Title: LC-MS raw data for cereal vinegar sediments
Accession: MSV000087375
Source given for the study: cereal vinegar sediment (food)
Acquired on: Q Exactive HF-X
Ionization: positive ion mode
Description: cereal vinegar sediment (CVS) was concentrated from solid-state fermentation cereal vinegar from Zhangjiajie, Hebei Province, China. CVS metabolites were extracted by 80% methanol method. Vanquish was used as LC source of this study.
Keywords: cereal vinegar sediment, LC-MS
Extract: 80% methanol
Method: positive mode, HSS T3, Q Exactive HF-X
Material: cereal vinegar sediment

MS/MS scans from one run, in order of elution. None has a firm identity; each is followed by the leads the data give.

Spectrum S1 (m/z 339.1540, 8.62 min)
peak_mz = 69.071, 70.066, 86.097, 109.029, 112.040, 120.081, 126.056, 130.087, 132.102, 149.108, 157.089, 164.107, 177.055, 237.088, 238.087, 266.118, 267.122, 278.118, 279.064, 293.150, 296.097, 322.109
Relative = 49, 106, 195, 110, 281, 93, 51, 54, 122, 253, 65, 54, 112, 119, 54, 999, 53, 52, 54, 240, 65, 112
assignment = C5H9+, C4H8N+, C5H12N+, C6H5O2+, C5H6NO2+, C8H10N+, C6H8NO2+, C6H12NO2+, C6H14NO2+, C9H13N2+, -, C10H14NO+, C10H9O3+, C11H13N2O4+, C15H12NO2+, -, -, -, -, C15H21N2O4+ loss of CH2O2, -, -
Result: Tentative composition C16H23N2O6+. This scan alone may not settle the call. Estimated probability 0.78.
Chance of each structure for C16H22N2O6 [M+H]+: Aziridyl benzoquinone, COCCOC1=C(N2CC2)C(=O)C(OCCOC)=C(N2CC2)C1=O 0.33; other 0.67

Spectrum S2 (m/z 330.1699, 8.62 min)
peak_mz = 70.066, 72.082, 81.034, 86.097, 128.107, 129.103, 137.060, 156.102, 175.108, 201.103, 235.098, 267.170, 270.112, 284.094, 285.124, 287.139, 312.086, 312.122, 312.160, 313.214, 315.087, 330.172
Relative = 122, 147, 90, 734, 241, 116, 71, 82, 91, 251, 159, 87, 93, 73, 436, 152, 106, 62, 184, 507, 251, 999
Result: Tentative composition C19H24NO4+.

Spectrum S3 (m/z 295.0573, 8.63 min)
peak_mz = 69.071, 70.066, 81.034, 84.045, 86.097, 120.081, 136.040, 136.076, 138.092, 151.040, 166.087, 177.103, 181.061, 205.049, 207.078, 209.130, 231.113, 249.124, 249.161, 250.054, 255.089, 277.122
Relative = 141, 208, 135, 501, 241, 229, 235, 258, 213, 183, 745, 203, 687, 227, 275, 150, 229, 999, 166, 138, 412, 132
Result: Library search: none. No confident formula. Low-mass fragments fit 136.076 C8H10NO+, 86.097 C5H12N+, 84.045 C4H6NO+, 81.034 C5H5O+, 70.066 C4H8N+, 69.071 C5H9+. Possible markers: 136.076 (tyrosine immonium), 86.097 (leucine or isoleucine immonium), 84.045 (glutamate or glutamine fragment).

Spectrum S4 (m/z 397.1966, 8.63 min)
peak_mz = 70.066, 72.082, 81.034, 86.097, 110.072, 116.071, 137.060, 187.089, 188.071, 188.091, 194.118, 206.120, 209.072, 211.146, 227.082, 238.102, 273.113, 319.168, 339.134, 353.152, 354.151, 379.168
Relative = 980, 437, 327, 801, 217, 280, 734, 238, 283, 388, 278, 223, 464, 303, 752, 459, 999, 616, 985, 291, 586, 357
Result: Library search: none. Formula candidates: C19H29N2O7+ (score 0.78, explains 68%). Top candidate: [M+H]+ of C19H28N2O7. Under C19H29N2O7+: assigned ions: 319.168 C17H23N2O4+, 273.113 C16H17O4+, 211.146 C11H19N2O2+, 209.072 C13H9N2O+, 194.118 C11H16NO2+, 188.071 C11H10NO2+, 137.060 C8H9O2+, 116.071 C5H10NO2+, 86.097 C5H12N+, 81.034 C5H5O+, 72.082 C4H10N+, 70.066 C4H8N+. Mass differences fit C8H13NO5 to 194.118.

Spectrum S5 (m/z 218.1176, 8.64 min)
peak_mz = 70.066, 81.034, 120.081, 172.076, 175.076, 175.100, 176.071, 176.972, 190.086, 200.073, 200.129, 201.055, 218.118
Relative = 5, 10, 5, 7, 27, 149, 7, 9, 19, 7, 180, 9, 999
assignment = -, C5H5O+, -, -, C11H11O2+ loss of C2H5N, C11H13NO+•, -, -, C11H12NO2+ loss of C2H4, -, -, -, C13H16NO2+ (precursor)
Result: Composition C13H16NO2+; not identified further. Estimated probability 0.99.

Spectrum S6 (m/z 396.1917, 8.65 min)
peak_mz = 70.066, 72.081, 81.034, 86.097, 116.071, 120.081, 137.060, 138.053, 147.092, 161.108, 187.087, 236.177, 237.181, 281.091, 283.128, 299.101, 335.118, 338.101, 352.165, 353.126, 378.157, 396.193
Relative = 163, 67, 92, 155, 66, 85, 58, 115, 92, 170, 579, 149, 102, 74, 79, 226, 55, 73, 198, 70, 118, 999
assignment = C4H8N+, C4H10N+, C5H5O+, C5H12N+, C5H10NO2+, C8H10N+, C8H9O2+, -, C9H11N2+, C10H13N2+, C11H11N2O+, -, -, -, -, -, -, -, -, -, -, C22H26N3O4+ (precursor)
Result: Tentative composition C22H26N3O4+. This ion alone may not settle the call. Estimated probability 0.76.

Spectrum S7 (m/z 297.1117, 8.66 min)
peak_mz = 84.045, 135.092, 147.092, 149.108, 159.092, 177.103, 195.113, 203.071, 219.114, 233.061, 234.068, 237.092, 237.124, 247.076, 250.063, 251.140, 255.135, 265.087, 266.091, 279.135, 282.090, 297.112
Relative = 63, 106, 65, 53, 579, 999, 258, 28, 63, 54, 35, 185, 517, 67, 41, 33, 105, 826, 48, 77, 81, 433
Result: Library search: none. No confident formula. Mass differences fit CH4O to 265.087, C2H4O2 to 237.092. Low-mass fragments fit 159.092 C10H11N2+, 149.108 C9H13N2+, 147.092 C9H11N2+, 135.092 C8H11N2+, 84.045 C4H6NO+. Possible markers: 159.092 (tryptophan immonium).

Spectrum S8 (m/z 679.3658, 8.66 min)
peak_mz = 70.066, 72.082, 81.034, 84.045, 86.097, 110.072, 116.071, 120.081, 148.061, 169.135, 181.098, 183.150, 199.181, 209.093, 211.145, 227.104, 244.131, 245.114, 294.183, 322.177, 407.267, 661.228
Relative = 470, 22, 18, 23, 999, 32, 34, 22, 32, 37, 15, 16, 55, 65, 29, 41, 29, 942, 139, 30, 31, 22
assignment = C4H8N+, -, -, -, C5H12N+, -, -, -, -, -, -, -, C11H23N2O+, C10H13N2O3+, -, C10H15N2O4+, -, C10H17N2O5+, C15H24N3O3+, -, -, -
Result: Likely formula C32H50N6O10 ([M+H]+, ion C32H51N6O10+). Estimated probability 0.88.

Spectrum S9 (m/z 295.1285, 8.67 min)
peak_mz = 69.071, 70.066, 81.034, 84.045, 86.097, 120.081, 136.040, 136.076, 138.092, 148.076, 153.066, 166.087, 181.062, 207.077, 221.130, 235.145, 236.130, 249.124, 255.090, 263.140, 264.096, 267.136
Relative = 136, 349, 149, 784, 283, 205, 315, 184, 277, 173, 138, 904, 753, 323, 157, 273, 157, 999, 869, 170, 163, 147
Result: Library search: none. No confident formula. Mass differences fit CO to 267.136, CH2O2 to 249.124, C2H2O3 to 221.130, C5H7NO3 to 166.087. Low-mass fragments fit 153.066 C7H9N2O2+, 138.092 C8H12NO+, 136.076 C8H10NO+, 120.081 C8H10N+, 86.097 C5H12N+, 84.045 C4H6NO+, 81.034 C5H5O+, 70.066 C4H8N+, 69.071 C5H9+. Possible markers: 136.076 (tyrosine immonium), 120.081 (phenylalanine immonium), 86.097 (leucine or isoleucine immonium).

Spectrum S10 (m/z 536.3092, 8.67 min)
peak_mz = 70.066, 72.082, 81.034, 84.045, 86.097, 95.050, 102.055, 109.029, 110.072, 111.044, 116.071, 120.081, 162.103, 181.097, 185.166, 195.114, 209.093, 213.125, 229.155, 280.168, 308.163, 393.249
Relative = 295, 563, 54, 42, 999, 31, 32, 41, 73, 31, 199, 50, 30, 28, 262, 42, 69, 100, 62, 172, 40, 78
assignment = C4H8N+, C4H10N+, C5H5O+, C4H6NO+, C5H12N+, -, -, C6H5O2+, C5H8N3+, -, C5H10NO2+, C8H10N+, -, -, C10H21N2O+, C10H15N2O2+, C10H13N2O3+, C10H17N2O3+, C11H21N2O3+, C16H24O4+•, C15H22N3O4+, -
Result: Tentative composition C26H42N5O7+. The call may need more than this one scan. Estimated probability 0.73.
Chance of each structure for C26H41N5O7 [M+H]+: CCC(C)C(N)C(=O)NC(CCC(=O)O)C(=O)NC(CCCCN)C(=O)NC(Cc1ccccc1)C(=O)O (in silico) 0.12; other 0.88

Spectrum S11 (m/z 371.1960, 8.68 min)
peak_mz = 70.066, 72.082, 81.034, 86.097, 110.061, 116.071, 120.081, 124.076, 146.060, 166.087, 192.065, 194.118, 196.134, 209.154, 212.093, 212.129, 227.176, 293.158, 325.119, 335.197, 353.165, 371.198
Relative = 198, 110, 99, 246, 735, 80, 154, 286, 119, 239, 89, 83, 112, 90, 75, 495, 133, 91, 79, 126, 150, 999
assignment = C4H8N+, C4H10N+, C5H5O+, C5H12N+, C6H8NO+, C5H10NO2+, C8H10N+, C7H10NO+, C9H8NO+, C9H12NO2+, -, C11H16NO2+, C11H18NO2+, C13H21O2+, C10H14NO4+, C11H18NO3+, -, -, -, -, -, C21H27N2O4+ (precursor)
Result: Likely formula C21H26N2O4 ([M+H]+, ion C21H27N2O4+). Estimated probability 0.70.

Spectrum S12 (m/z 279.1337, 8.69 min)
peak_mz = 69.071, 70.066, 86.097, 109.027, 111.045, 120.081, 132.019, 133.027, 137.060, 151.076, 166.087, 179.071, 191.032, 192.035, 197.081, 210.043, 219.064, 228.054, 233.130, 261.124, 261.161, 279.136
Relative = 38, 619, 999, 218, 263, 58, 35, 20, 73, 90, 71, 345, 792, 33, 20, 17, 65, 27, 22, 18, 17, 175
assignment = -, C4H8N+, C5H12N+, -, C6H7O2+, C8H10N+, -, -, C8H9O2+, C9H11O2+, C9H12NO2+, C10H11O3+, -, -, -, -, -, -, -, -, -, C14H19N2O4+ (precursor)
Result: Tentative composition C14H19N2O4+. Possibly formed in the source. Estimated probability 0.66.

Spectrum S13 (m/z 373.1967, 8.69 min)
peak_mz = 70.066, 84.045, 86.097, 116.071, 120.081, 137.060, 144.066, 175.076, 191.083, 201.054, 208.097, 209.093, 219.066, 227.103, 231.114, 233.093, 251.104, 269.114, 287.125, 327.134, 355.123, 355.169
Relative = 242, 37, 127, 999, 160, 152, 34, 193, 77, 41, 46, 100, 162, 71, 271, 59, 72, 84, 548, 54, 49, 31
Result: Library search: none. Formula candidates: C17H29N2O7+ (score 0.44, explains 68%). Low-mass fragments fit 120.081 C8H10N+, 116.071 C5H10NO2+, 86.097 C5H12N+, 70.066 C4H8N+. Possible markers: 120.081 (phenylalanine immonium), 70.066 (proline immonium).

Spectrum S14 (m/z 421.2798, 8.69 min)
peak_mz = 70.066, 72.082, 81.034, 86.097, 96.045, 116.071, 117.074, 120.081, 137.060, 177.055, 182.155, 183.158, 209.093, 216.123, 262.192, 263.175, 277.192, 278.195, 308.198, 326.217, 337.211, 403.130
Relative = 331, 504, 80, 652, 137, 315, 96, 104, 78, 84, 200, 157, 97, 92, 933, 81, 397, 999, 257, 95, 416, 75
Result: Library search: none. No confident formula. Low-mass fragments fit 120.081 C8H10N+, 116.071 C5H10NO2+, 96.045 C5H6NO+, 86.097 C5H12N+, 81.034 C5H5O+, 72.082 C4H10N+, 70.066 C4H8N+. Possible markers: 86.097 (leucine or isoleucine immonium), 70.066 (proline immonium).

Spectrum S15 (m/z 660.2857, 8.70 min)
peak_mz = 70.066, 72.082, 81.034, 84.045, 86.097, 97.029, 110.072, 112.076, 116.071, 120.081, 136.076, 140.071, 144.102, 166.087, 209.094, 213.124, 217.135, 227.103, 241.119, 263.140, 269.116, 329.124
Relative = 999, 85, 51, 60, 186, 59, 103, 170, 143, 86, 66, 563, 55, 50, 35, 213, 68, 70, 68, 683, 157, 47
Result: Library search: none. No confident formula. Low-mass fragments fit 144.102 C7H14NO2+, 140.071 C7H10NO2+, 136.076 C8H10NO+, 120.081 C8H10N+, 116.071 C5H10NO2+, 112.076 C6H10NO+, 110.072 C5H8N3+, 97.029 C5H5O2+, 86.097 C5H12N+, 84.045 C4H6NO+, 81.034 C5H5O+, 72.082 C4H10N+, 70.066 C4H8N+. Possible markers: 86.097 (leucine or isoleucine immonium), 70.066 (proline immonium).
